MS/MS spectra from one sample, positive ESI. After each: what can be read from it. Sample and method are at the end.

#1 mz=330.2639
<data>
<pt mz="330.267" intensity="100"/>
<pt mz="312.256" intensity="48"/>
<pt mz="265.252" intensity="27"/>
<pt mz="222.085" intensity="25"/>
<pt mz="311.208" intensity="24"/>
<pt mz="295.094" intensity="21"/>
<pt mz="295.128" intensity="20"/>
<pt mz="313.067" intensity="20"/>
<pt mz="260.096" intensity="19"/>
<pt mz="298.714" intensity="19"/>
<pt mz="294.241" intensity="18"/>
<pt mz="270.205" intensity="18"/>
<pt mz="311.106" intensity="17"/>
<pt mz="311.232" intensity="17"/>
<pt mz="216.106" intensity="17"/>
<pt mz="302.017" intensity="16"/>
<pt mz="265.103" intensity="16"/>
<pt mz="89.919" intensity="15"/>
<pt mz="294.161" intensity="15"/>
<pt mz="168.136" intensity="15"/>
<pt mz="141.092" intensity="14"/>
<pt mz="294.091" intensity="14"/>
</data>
Ion formula probably C18H36NO4+. Much of the strong signal is not assigned to this ion. Elutes at 3.6 min.

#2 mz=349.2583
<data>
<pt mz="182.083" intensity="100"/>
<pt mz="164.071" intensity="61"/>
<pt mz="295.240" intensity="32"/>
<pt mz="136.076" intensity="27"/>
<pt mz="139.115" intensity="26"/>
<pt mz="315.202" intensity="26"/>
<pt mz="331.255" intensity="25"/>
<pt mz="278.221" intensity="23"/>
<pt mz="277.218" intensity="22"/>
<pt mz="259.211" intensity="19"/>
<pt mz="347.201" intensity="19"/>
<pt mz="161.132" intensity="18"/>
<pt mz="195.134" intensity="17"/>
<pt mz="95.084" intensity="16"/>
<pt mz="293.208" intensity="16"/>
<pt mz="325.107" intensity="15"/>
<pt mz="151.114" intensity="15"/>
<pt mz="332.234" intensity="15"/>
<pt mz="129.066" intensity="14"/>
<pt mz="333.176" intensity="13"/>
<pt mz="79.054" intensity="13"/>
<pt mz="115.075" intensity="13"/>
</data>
Ion formula probably C18H37O6+. This scan alone may not settle the call. Much of the strong signal is not assigned to this ion. Elutes at 3.8 min.

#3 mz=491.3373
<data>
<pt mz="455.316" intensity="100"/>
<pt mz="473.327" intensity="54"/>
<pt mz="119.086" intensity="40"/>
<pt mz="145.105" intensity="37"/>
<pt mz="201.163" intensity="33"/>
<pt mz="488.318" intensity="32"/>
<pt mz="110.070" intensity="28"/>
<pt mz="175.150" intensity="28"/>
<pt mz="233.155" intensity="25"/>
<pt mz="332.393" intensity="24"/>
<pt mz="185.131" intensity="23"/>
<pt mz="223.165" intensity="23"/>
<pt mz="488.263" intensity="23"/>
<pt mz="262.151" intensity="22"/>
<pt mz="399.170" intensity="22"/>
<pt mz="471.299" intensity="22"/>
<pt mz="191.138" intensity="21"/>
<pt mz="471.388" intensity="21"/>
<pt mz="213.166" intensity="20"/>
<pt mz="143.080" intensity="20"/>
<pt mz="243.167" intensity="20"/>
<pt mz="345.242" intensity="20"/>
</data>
Ion formula probably C29H47O6+. Elutes at 4.2 min.

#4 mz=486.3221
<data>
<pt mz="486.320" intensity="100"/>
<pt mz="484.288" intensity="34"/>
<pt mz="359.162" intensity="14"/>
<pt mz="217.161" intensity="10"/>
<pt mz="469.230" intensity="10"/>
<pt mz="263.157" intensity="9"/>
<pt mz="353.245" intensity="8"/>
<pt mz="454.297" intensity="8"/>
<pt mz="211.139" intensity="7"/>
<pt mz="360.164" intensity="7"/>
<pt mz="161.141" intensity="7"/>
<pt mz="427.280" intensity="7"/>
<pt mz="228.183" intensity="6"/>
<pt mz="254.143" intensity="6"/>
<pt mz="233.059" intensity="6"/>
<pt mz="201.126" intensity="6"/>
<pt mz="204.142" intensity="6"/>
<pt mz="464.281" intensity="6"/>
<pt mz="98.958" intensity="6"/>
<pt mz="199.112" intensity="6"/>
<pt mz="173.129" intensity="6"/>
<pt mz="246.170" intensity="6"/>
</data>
Ion formula probably C29H44NO5+. This scan alone may not settle the call. Elutes at 4.4 min.

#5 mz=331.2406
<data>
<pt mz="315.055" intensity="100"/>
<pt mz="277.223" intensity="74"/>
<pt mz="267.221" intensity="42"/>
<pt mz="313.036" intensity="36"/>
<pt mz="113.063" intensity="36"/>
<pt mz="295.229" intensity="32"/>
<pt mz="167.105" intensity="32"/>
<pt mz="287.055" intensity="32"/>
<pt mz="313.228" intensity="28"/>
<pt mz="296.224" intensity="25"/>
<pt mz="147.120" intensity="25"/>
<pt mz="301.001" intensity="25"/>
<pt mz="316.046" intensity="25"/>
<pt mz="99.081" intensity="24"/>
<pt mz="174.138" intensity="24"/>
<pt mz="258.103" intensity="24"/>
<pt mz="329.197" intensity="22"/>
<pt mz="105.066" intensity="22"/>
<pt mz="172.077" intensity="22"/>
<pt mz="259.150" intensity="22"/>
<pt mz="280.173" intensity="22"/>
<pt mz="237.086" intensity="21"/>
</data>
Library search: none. Formula: undetermined. Elutes at 4.5 min.

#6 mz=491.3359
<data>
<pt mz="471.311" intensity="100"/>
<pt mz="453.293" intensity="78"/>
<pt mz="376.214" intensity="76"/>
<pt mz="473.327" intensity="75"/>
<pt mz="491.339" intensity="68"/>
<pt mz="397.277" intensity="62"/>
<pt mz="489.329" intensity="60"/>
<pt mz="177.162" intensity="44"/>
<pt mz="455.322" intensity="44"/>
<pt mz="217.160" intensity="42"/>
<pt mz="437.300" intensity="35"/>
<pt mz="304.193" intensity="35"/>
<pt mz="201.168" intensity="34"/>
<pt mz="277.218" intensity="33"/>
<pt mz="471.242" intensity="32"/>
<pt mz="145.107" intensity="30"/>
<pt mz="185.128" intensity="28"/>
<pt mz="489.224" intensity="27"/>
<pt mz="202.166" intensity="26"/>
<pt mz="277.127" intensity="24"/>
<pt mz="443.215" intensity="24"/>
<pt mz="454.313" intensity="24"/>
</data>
Ion formula probably C29H47O6+. This scan alone may not settle the call. Much of the strong signal is not assigned to this ion. Elutes at 4.7 min.

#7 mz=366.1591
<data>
<pt mz="250.113" intensity="100" ann="C11H16N5S+"/>
<pt mz="182.051" intensity="75"/>
<pt mz="366.160" intensity="72" ann="precursor"/>
<pt mz="194.051" intensity="30"/>
<pt mz="251.118" intensity="15"/>
<pt mz="184.048" intensity="12" ann="C5H6N5O3+"/>
<pt mz="250.071" intensity="11"/>
<pt mz="194.119" intensity="10" ann="C11H16NO2+"/>
<pt mz="183.051" intensity="10" ann="C6H7N4O3+"/>
<pt mz="333.166" intensity="9"/>
<pt mz="165.021" intensity="9"/>
<pt mz="167.022" intensity="9" ann="C5H3N4O3+"/>
<pt mz="136.003" intensity="9"/>
<pt mz="264.124" intensity="9" ann="C15H14N5+"/>
<pt mz="309.762" intensity="9"/>
<pt mz="309.134" intensity="9"/>
<pt mz="121.025" intensity="8"/>
<pt mz="261.161" intensity="8" ann="C15H21N2O2+"/>
<pt mz="299.147" intensity="8"/>
<pt mz="311.156" intensity="8" ann="C14H23N4O2S+ loss of C2HNO"/>
<pt mz="133.091" intensity="8"/>
<pt mz="304.966" intensity="8"/>
</data>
C16H24N5O3S+; most likely C16H23N5O3S as [M+H]+. No structure assigned. Likely class: Purine nucleosides. This scan alone may not settle the call. (p = 0.87). Elutes at 4.9 min.
Structure candidates for C16H23N5O3S [M+H]+, most likely first: 15% CSc1nc(NCC=C(C)C)c2ncn(C3CC(O)C(CO)O3)c2n1 (in silico); 85% not listed

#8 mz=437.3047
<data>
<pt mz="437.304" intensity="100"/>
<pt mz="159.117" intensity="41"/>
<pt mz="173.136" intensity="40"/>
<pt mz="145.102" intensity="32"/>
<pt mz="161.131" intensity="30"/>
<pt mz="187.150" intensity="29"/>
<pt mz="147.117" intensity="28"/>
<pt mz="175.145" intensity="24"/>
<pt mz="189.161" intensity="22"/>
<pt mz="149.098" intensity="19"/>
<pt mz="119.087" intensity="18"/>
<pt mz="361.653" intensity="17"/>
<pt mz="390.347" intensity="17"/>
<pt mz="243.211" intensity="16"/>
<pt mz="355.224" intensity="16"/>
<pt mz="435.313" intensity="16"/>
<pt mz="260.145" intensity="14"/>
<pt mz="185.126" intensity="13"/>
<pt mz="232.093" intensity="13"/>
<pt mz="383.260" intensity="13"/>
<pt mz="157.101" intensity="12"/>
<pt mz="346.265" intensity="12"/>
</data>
Ion formula probably C29H41O3+. Elutes at 5.5 min.

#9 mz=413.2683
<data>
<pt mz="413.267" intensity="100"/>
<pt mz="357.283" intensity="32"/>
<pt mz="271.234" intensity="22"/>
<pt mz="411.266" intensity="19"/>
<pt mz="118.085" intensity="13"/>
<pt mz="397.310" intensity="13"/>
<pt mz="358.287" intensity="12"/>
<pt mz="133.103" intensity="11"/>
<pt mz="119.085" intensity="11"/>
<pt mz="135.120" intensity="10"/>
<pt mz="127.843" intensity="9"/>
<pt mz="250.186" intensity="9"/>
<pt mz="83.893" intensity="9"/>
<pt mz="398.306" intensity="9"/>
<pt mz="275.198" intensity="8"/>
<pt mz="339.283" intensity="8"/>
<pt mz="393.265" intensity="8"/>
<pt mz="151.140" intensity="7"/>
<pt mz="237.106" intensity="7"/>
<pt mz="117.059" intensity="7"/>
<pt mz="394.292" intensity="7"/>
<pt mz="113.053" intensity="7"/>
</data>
Ion formula probably C24H38NaO4+. This scan alone may not settle the call. Elutes at 5.9 min.

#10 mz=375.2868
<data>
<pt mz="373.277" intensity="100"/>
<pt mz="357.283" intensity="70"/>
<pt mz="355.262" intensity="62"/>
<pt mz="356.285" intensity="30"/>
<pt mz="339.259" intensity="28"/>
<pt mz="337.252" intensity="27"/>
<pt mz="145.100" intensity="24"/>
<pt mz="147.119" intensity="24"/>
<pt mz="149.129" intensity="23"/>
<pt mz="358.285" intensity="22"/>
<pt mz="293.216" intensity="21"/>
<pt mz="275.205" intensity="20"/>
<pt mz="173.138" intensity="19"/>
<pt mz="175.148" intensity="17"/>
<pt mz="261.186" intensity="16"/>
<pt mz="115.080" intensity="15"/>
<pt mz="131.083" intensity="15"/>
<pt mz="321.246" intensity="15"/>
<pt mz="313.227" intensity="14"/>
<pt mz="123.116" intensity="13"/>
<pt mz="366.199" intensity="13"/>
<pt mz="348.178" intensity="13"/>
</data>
Composition C24H39O3+; not identified further. This scan alone may not settle the call. Elutes at 6.1 min.

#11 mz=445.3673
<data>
<pt mz="427.358" intensity="100" ann="C29H47O2+ loss of H2O"/>
<pt mz="409.348" intensity="35" ann="C29H45O+ loss of 2 H2O"/>
<pt mz="445.370" intensity="33" ann="precursor"/>
<pt mz="428.358" intensity="30"/>
<pt mz="193.161" intensity="23"/>
<pt mz="219.174" intensity="19" ann="C15H23O+"/>
<pt mz="175.146" intensity="18"/>
<pt mz="205.158" intensity="17" ann="C14H21O+"/>
<pt mz="161.134" intensity="13" ann="C12H17+"/>
<pt mz="189.163" intensity="13" ann="C14H21+"/>
<pt mz="121.101" intensity="12" ann="C9H13+"/>
<pt mz="177.163" intensity="12" ann="C13H21+"/>
<pt mz="173.132" intensity="12" ann="C13H17+"/>
<pt mz="131.088" intensity="12"/>
<pt mz="201.168" intensity="12"/>
<pt mz="443.322" intensity="11"/>
<pt mz="443.359" intensity="11"/>
<pt mz="225.160" intensity="11"/>
<pt mz="233.188" intensity="9"/>
<pt mz="410.348" intensity="9"/>
<pt mz="220.178" intensity="9"/>
<pt mz="159.118" intensity="9" ann="C12H15+"/>
</data>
C29H49O3+; most likely C29H48O3 as [M+H]+. No structure assigned. (p = 0.77). Elutes at 6.8 min.

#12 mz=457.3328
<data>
<pt mz="457.335" intensity="100" ann="precursor"/>
<pt mz="411.327" intensity="43" ann="C28H43O2+ loss of CH2O2"/>
<pt mz="149.097" intensity="35" ann="C10H13O+"/>
<pt mz="439.322" intensity="32" ann="C29H43O3+ loss of H2O"/>
<pt mz="421.315" intensity="24" ann="C29H41O2+ loss of 2 H2O"/>
<pt mz="187.147" intensity="17" ann="C14H19+"/>
<pt mz="393.317" intensity="17" ann="C28H41O+ loss of CH2O2 + H2O"/>
<pt mz="233.156" intensity="15" ann="C15H21O2+"/>
<pt mz="175.147" intensity="13" ann="C13H19+"/>
<pt mz="121.100" intensity="13" ann="C9H13+"/>
<pt mz="245.153" intensity="12" ann="C16H21O2+"/>
<pt mz="201.165" intensity="11" ann="C15H21+"/>
<pt mz="193.163" intensity="11"/>
<pt mz="145.102" intensity="10" ann="C11H13+"/>
<pt mz="161.133" intensity="10" ann="C12H17+"/>
<pt mz="189.161" intensity="9"/>
<pt mz="355.264" intensity="9" ann="C24H35O2+"/>
<pt mz="119.088" intensity="9"/>
<pt mz="203.144" intensity="9" ann="C14H19O+"/>
<pt mz="313.269" intensity="9"/>
<pt mz="440.322" intensity="9"/>
<pt mz="217.157" intensity="8" ann="C15H21O+"/>
</data>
C29H45O4+; most likely C29H44O4 as [M+H]+. No structure assigned. (p = 0.77). Elutes at 7.2 min.

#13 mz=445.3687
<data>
<pt mz="427.358" intensity="100" ann="C29H47O2+ loss of H2O"/>
<pt mz="409.348" intensity="42" ann="C29H45O+ loss of 2 H2O"/>
<pt mz="443.358" intensity="31"/>
<pt mz="445.364" intensity="30"/>
<pt mz="233.192" intensity="29" ann="C16H25O+"/>
<pt mz="428.357" intensity="26"/>
<pt mz="201.169" intensity="24"/>
<pt mz="219.170" intensity="19"/>
<pt mz="173.135" intensity="18"/>
<pt mz="189.162" intensity="16" ann="C14H21+"/>
<pt mz="163.147" intensity="13" ann="C12H19+"/>
<pt mz="397.349" intensity="13" ann="C28H45O+ loss of CH4O2"/>
<pt mz="210.976" intensity="12"/>
<pt mz="215.180" intensity="10" ann="C16H23+"/>
<pt mz="147.118" intensity="10" ann="C11H15+"/>
<pt mz="149.133" intensity="9" ann="C11H17+"/>
<pt mz="216.184" intensity="9"/>
<pt mz="283.244" intensity="9" ann="C21H31+"/>
<pt mz="145.099" intensity="9"/>
<pt mz="257.218" intensity="8"/>
<pt mz="207.178" intensity="8"/>
<pt mz="429.364" intensity="8"/>
</data>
Ion formula probably C29H49O3+. (p = 0.86). Elutes at 7.7 min.

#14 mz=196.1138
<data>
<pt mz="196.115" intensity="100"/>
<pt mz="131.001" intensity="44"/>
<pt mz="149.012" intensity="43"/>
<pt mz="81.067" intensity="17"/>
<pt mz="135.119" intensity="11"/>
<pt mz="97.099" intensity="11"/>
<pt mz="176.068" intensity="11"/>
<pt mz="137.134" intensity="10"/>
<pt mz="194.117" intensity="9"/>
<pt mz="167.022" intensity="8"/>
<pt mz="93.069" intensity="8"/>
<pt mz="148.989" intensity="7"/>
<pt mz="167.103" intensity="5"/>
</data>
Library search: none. Formula: undetermined. Elutes at 8.5 min.

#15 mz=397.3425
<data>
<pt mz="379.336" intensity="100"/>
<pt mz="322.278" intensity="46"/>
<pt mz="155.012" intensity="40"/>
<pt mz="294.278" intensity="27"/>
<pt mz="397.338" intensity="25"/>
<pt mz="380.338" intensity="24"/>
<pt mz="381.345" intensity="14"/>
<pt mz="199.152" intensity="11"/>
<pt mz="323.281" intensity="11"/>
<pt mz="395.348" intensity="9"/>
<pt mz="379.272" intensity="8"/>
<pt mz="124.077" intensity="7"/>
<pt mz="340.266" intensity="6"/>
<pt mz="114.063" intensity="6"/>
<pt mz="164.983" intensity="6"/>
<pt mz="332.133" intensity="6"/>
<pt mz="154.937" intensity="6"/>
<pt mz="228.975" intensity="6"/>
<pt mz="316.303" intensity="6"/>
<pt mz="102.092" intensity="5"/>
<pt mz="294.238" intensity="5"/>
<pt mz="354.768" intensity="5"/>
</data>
Ion formula probably C23H45N2O3+. This scan alone may not settle the call. Elutes at 8.6 min.

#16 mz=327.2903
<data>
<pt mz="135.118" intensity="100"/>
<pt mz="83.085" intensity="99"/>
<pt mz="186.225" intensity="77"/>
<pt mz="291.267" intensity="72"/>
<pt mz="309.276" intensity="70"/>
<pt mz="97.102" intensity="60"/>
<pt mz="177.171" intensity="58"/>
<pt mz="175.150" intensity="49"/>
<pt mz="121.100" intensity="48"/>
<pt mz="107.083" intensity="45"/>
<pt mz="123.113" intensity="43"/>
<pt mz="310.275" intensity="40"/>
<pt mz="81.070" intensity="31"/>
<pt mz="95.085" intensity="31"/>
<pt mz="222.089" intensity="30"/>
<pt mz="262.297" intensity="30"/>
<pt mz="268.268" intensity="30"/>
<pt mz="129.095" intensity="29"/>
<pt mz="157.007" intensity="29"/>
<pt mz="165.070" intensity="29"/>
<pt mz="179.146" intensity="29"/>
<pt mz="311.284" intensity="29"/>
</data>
Ion formula probably C20H39O3+. Elutes at 8.7 min.

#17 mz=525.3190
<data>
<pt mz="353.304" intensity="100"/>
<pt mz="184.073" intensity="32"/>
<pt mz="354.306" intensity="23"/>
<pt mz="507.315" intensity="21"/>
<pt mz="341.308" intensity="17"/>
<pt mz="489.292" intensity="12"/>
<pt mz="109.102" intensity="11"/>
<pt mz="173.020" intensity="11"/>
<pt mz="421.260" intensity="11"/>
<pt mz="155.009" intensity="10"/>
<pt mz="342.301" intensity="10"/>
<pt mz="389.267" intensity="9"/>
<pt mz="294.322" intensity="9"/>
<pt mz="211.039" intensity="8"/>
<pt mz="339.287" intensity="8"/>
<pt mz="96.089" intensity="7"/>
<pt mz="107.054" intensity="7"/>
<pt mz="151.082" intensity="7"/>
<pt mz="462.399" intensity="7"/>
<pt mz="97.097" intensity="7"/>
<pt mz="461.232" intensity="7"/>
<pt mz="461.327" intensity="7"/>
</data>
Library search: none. Formula: undetermined. By mass alone: 109.102 C8H13+. Elutes at 8.7 min.

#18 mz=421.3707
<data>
<pt mz="403.361" intensity="100" ann="C27H47O2+ loss of H2O"/>
<pt mz="123.044" intensity="85" ann="C7H7O2+"/>
<pt mz="375.288" intensity="29"/>
<pt mz="404.370" intensity="27"/>
<pt mz="137.060" intensity="22" ann="C8H9O2+"/>
<pt mz="421.366" intensity="15" ann="precursor"/>
<pt mz="405.358" intensity="10"/>
<pt mz="401.350" intensity="9"/>
<pt mz="419.300" intensity="8"/>
<pt mz="177.089" intensity="7"/>
<pt mz="191.105" intensity="7"/>
<pt mz="351.282" intensity="6"/>
<pt mz="187.167" intensity="6"/>
<pt mz="291.234" intensity="6" ann="C19H31O2+"/>
<pt mz="339.202" intensity="6"/>
<pt mz="347.304" intensity="6"/>
<pt mz="390.213" intensity="6"/>
<pt mz="111.044" intensity="5" ann="C6H7O2+"/>
<pt mz="192.115" intensity="5"/>
<pt mz="381.293" intensity="5"/>
<pt mz="85.100" intensity="5" ann="C6H13+"/>
<pt mz="264.278" intensity="5"/>
</data>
Composition C27H49O3+; not identified further. This scan alone may not settle the call. (p = 0.95). Elutes at 10.5 min.
Structure candidates for C27H48O3 [M+H]+, most likely first: 38% Cholestane-3,5,6-triol, CC(C)CCCC(C)C1CCC2C3CC(O)C4(O)CC(O)CCC4(C)C3CCC12C; 62% not listed

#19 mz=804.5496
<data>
<pt mz="804.550" intensity="100" ann="precursor"/>
<pt mz="381.300" intensity="74" ann="C23H41O4+"/>
<pt mz="184.074" intensity="57" ann="C5H15NO4P+"/>
<pt mz="621.488" intensity="25"/>
<pt mz="146.984" intensity="17" ann="C4H4O4P+"/>
<pt mz="745.482" intensity="16" ann="C43H70O8P+ loss of C3H9N"/>
<pt mz="382.303" intensity="11"/>
<pt mz="622.483" intensity="10"/>
<pt mz="599.507" intensity="8" ann="C39H67O4+"/>
<pt mz="86.095" intensity="6" ann="C5H12N+"/>
<pt mz="746.479" intensity="5" ann="C42H69NO8P+ loss of C4H10"/>
<pt mz="185.078" intensity="4"/>
<pt mz="443.312" intensity="4"/>
<pt mz="747.490" intensity="4" ann="C43H72O8P+ loss of C3H7N"/>
<pt mz="801.609" intensity="3"/>
<pt mz="184.043" intensity="3"/>
<pt mz="605.557" intensity="3"/>
<pt mz="481.277" intensity="3"/>
<pt mz="801.670" intensity="3"/>
<pt mz="383.306" intensity="3"/>
<pt mz="619.571" intensity="2"/>
<pt mz="802.729" intensity="2"/>
</data>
C46H79NO8P+; most likely C46H78NO8P as [M+H]+. No structure assigned. Likely class: Glycerophospholipids. This scan alone may not settle the call. (p = 0.74). Elutes at 10.5 min.

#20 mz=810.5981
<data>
<pt mz="184.074" intensity="100"/>
<pt mz="810.593" intensity="55" ann="precursor"/>
<pt mz="381.298" intensity="37" ann="C23H41O4+"/>
<pt mz="146.982" intensity="14"/>
<pt mz="627.532" intensity="13"/>
<pt mz="751.518" intensity="11"/>
<pt mz="808.574" intensity="11"/>
<pt mz="382.301" intensity="10"/>
<pt mz="552.537" intensity="9" ann="C35H70NO3+"/>
<pt mz="806.563" intensity="9"/>
<pt mz="125.000" intensity="6" ann="C2H6O4P+"/>
<pt mz="605.556" intensity="6" ann="C39H73O4+"/>
<pt mz="185.074" intensity="5"/>
<pt mz="86.097" intensity="4" ann="C5H12N+"/>
<pt mz="807.575" intensity="4"/>
<pt mz="752.523" intensity="3"/>
<pt mz="553.536" intensity="3"/>
</data>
C46H85NO8P+; most likely C46H84NO8P as [M+H]+. No structure assigned. Likely class: Glycerophospholipids. (p = 0.82). Elutes at 10.5 min.

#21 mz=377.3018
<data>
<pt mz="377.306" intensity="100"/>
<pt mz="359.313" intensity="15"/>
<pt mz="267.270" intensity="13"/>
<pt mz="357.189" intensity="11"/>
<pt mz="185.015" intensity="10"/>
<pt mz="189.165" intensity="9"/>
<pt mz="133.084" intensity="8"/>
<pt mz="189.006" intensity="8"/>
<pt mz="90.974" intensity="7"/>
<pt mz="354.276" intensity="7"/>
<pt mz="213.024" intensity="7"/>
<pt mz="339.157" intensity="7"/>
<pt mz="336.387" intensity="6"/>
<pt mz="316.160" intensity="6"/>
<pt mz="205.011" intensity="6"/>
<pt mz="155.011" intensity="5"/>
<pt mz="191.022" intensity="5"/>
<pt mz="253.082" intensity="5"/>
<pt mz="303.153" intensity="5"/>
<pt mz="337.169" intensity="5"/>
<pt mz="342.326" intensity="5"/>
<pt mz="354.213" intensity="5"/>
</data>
Ion formula probably C24H41O3+. This scan alone may not settle the call. Elutes at 10.5 min.

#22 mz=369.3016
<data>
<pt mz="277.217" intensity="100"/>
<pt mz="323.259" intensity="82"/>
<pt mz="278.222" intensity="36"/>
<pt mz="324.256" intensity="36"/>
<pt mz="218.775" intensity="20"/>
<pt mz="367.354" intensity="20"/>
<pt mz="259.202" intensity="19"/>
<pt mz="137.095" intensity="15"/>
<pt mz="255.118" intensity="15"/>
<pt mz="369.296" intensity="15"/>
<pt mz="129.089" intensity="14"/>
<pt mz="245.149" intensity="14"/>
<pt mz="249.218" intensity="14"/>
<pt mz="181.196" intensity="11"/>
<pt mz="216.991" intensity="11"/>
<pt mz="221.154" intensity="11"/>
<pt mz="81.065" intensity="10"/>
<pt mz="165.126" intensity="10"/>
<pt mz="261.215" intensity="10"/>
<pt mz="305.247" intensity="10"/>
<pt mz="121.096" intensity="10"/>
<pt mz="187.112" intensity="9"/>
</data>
Ion formula probably C22H41O4+. This scan alone may not settle the call. Much of the strong signal is not assigned to this ion. Elutes at 11.0 min.

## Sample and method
Species: Mus musculus
Instrument: maXis
Preparation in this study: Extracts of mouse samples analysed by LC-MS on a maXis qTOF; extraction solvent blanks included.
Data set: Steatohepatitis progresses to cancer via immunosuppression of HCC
